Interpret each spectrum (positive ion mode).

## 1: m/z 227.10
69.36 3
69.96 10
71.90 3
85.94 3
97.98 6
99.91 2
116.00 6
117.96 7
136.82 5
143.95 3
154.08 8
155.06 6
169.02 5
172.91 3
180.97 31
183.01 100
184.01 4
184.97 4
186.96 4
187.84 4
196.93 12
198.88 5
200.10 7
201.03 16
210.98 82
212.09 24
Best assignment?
Best ion formula, uncertain: C10H15N2O4+. The call may need more than this one scan. RT = 7 s

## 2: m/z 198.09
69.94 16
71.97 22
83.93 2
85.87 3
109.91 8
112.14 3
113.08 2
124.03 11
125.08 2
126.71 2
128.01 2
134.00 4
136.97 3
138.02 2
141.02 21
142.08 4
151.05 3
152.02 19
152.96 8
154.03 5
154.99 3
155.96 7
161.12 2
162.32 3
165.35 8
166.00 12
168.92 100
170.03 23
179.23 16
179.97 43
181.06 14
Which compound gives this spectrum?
Best ion formula, uncertain: C8H12N3O3+. The call may need more than this one scan. RT = 11 s

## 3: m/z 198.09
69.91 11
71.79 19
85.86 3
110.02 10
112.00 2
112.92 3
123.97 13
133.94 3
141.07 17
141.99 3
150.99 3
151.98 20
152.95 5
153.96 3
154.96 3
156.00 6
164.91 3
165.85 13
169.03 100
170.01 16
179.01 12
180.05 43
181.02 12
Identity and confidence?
Best ion formula, uncertain: C8H12N3O3+. The call may need more than this one scan. RT = 20 s

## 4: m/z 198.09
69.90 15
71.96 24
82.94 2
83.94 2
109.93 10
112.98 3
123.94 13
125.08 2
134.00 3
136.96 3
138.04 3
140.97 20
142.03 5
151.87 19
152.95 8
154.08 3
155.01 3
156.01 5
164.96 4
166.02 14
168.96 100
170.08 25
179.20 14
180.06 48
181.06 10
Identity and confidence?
Best ion formula, uncertain: C8H12N3O3+. The call may need more than this one scan. RT = 26 s

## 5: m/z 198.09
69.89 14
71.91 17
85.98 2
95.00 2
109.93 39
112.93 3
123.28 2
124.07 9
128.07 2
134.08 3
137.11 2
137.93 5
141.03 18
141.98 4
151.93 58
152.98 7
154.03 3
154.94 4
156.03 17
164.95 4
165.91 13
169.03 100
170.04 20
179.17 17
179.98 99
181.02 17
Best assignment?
Best ion formula, uncertain: C8H12N3O3+. The call may need more than this one scan. RT = 29 s

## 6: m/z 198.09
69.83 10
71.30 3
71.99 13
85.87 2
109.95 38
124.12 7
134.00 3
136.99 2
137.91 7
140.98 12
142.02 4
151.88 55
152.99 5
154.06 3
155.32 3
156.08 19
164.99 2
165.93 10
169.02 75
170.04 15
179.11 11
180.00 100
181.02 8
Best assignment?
Best ion formula, uncertain: C8H12N3O3+. The call may need more than this one scan. RT = 30 s

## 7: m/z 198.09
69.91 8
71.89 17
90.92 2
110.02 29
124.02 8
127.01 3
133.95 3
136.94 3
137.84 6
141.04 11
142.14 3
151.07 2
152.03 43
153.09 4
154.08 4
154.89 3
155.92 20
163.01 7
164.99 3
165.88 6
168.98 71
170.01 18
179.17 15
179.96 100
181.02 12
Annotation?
Best ion formula, uncertain: C8H12N3O3+. The call may need more than this one scan. RT = 34 s

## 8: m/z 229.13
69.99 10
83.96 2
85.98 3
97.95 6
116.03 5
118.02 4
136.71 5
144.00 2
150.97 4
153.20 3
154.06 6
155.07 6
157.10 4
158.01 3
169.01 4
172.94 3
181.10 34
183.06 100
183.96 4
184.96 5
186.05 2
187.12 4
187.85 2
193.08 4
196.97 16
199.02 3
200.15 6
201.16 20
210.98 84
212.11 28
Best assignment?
Best ion formula, uncertain: C14H17N2O+. The call may need more than this one scan. RT = 51 s

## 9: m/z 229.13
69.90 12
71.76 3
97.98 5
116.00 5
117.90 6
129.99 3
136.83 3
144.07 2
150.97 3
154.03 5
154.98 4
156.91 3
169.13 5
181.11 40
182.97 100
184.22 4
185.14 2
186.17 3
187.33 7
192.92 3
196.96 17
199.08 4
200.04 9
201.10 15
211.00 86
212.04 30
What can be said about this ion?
Best ion formula, uncertain: C14H17N2O+. The call may need more than this one scan. RT = 69 s

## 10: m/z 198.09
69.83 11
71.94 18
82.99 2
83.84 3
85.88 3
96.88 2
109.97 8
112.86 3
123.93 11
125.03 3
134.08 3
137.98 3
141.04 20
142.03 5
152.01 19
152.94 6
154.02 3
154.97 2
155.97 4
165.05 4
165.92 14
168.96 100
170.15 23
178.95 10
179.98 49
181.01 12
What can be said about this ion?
Best ion formula, uncertain: C8H12N3O3+. The call may need more than this one scan. RT = 69 s

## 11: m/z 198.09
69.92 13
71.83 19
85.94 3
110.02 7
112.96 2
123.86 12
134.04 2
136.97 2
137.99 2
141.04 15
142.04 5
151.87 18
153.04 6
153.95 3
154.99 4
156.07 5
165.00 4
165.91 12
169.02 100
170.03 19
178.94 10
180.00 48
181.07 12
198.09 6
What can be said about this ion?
Best ion formula, uncertain: C8H12N3O3+. The call may need more than this one scan. RT = 93 s

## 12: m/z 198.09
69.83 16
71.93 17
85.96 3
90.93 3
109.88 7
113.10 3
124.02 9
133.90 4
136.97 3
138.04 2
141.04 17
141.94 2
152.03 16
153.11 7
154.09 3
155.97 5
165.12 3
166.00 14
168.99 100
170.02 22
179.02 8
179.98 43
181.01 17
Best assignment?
Best ion formula, uncertain: C8H12N3O3+. The call may need more than this one scan. RT = 125 s

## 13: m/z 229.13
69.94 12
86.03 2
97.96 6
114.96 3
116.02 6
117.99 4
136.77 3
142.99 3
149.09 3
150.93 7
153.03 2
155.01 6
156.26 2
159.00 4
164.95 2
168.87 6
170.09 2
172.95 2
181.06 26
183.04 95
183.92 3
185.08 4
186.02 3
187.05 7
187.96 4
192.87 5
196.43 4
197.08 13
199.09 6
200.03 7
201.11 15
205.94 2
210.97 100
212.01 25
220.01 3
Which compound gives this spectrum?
Best ion formula, uncertain: C14H17N2O+. The call may need more than this one scan. RT = 138 s

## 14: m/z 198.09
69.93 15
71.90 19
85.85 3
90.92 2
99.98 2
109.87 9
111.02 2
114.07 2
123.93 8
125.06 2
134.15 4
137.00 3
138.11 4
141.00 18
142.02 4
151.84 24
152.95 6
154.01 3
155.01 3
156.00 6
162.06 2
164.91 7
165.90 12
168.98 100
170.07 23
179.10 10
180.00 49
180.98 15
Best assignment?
Best ion formula, uncertain: C8H12N3O3+. The call may need more than this one scan. RT = 145 s

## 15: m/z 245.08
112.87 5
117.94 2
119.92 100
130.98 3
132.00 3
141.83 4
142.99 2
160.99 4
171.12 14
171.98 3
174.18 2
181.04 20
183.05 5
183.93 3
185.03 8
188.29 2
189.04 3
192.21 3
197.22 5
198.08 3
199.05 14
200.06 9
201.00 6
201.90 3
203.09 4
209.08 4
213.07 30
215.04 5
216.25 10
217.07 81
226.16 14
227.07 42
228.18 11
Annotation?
Best ion formula, uncertain: C12H14NaO4+. The call may need more than this one scan. RT = 152 s

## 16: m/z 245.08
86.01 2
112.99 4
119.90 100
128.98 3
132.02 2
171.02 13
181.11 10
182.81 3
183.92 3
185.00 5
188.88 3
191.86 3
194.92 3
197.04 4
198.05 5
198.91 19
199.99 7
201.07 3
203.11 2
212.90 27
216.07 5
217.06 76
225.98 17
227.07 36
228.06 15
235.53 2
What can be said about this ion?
Best ion formula, uncertain: C12H14NaO4+. The call may need more than this one scan. RT = 158 s

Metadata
Species named by the depositors: Staphylococcus aureus
Acquired on: LTQ Orbitrap XL
Preparation in this study: Staphylococcus aureus culture extracts analysed by UPLC-MS on an LTQ Orbitrap XL.
Dataset: Targeted and Untargeted Analysis of Secondary Metabolites to Monitor Growth and Quorum Sensing Inhibition for Methicillin-resistant Staphylococcus aureus (MRSA)
Accession: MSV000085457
